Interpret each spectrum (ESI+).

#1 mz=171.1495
55.0551 12
72.0451 277 [C3H6NO+ loss of C6H13N]
72.0814 56 [C4H10N+ loss of C5H9NO]
83.0862 78 [C6H11+ loss of C3H8N2O]
84.0451 68 [C4H6NO+ loss of C5H13N]
88.9532 484
89.0715 543 [C3H9N2O+ loss of C6H10]
97.0082 23
106.9637 69
118.9842 27
124.9744 14
128.9512 11
129.9793 35
130.0083 33
130.0502 121
147.9897 33
148.0186 45
153.0908 15
171.1493 999 [C9H19N2O+ (precursor)]
Interpretation: Tentatively 3-Cyclohexyl-1,1-dimethylurea, CN(C)C(=O)NC1CCCCC1 (C9H18N2O, [M+H]+). It comes off at 23.9 min.
Chance of each structure for C9H18N2O [M+H]+: 3-Cyclohexyl-1,1-dimethylurea, CN(C)C(=O)NC1CCCCC1 (52%) | something else (48%)

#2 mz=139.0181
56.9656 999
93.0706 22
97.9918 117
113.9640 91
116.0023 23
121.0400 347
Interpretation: Reads as calcium adduct ion (CaC4H7N2O+). It comes off at 23.9 min.

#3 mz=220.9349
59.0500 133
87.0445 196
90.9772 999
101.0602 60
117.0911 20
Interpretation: Unassigned. It comes off at 23.9 min.

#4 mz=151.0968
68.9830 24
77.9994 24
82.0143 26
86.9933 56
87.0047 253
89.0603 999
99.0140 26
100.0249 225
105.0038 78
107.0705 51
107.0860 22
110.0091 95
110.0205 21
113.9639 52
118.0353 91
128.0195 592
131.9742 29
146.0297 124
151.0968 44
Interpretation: Tentatively Triethylene glycol, OCCOCCOCCO or a related isomer (C6H14O4, [M+H]+). Much of the strong signal is not assigned to this ion. It comes off at 23.9 min.

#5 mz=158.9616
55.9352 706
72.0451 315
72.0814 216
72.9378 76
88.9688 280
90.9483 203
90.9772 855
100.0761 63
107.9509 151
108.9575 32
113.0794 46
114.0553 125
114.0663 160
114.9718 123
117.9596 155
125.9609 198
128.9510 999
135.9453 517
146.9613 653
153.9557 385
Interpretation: Reads as inorganic or metal-containing ion. It comes off at 23.9 min.

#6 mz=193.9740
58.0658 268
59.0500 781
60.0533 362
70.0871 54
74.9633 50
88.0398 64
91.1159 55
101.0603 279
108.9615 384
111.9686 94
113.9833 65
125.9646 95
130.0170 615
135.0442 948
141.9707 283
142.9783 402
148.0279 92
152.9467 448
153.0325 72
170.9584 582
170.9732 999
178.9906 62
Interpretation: No annotation. It comes off at 23.9 min.

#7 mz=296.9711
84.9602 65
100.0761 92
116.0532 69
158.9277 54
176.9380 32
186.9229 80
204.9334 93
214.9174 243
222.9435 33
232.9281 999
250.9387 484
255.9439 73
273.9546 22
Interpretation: Reads as inorganic or metal-containing ion. It comes off at 23.9 min.

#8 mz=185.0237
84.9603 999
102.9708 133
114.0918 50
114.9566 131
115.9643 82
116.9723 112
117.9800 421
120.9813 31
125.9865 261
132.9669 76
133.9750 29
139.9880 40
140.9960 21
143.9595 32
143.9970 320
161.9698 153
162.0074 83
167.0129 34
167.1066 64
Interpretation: Reads as inorganic or metal-containing ion. It comes off at 23.9 min.

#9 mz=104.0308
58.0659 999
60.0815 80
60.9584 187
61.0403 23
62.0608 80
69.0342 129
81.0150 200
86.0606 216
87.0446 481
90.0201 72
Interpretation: No annotation. It comes off at 23.9 min.

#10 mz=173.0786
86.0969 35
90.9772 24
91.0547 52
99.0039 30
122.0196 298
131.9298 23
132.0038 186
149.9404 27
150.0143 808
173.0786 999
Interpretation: Ion formula C6H14NaO4+; adduct and structure open. Another ion of the same compound would help confirm this. Much of the strong signal is not assigned to this ion. It comes off at 24.0 min.

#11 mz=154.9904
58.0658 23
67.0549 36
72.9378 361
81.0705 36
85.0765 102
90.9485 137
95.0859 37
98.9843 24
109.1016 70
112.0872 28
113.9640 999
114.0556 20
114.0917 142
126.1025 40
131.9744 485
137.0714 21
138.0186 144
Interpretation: Reads as iron adduct ion (FeC4H7N2O+). It comes off at 24.0 min.

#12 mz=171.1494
72.0451 280 [C3H6NO+ loss of C6H13N]
72.0814 69 [C4H10N+ loss of C5H9NO]
83.0861 82 [C6H11+ loss of C3H8N2O]
84.0451 58 [C4H6NO+ loss of C5H13N]
88.9532 511
89.0715 544 [C3H9N2O+ loss of C6H10]
97.0080 12
100.1126 12
106.9633 67
120.0235 14
124.9739 11
127.9896 13
129.9793 34
130.0081 42
130.0502 152
147.9898 47
148.0181 73
153.0909 11
171.1493 999 [C9H19N2O+ (precursor)]
Interpretation: Tentatively 3-Cyclohexyl-1,1-dimethylurea, CN(C)C(=O)NC1CCCCC1 (C9H18N2O, [M+H]+). It comes off at 24.0 min.
Chance of each structure for C9H18N2O [M+H]+: 3-Cyclohexyl-1,1-dimethylurea, CN(C)C(=O)NC1CCCCC1 (52%) | something else (48%)

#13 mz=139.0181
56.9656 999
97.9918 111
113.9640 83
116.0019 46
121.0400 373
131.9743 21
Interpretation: Reads as calcium adduct ion (CaC4H7N2O+). It comes off at 24.0 min.

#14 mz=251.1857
57.0342 55 [C3H5O+]
57.0706 383 [C4H9+]
59.0499 999 [C3H7O+]
81.0704 62 [C6H9+]
97.0652 127 [C6H9O+]
98.9846 119
117.0913 267 [C6H13O2+]
125.0603 75 [C7H9O2+]
135.0440 43
149.0599 86
159.1170 66
177.1275 447
195.0652 351
205.1222 184
234.1206 23
Interpretation: C12H27O5+; most likely C12H26O5 as [M+H]+. No structure assigned. Class: Organooxygen compounds. It comes off at 24.0 min.

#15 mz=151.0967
82.0143 25
87.0046 235
89.0603 999 [C4H9O2+ from *CCOCCO]
100.0249 139
105.0034 85
110.0091 95
110.0205 25
113.9639 41
118.0352 50
128.0196 524
131.9741 23
146.0298 58
151.0966 22 [C6H15O4+ (precursor)]
Interpretation: Likely Triethylene glycol, OCCOCCOCCO (C6H14O4, [M+H]+). Class: Organooxygen compounds. It comes off at 24.0 min.
Chance of each structure for C6H14O4 [M+H]+: Triethylene glycol, OCCOCCOCCO (79%) | something else (21%)

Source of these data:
Organism: Piper methysticum
Acquired on: Q Exactive
Study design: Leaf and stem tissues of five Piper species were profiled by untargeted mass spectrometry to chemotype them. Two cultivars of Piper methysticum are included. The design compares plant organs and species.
Strain: Issa
Material: stem
Project: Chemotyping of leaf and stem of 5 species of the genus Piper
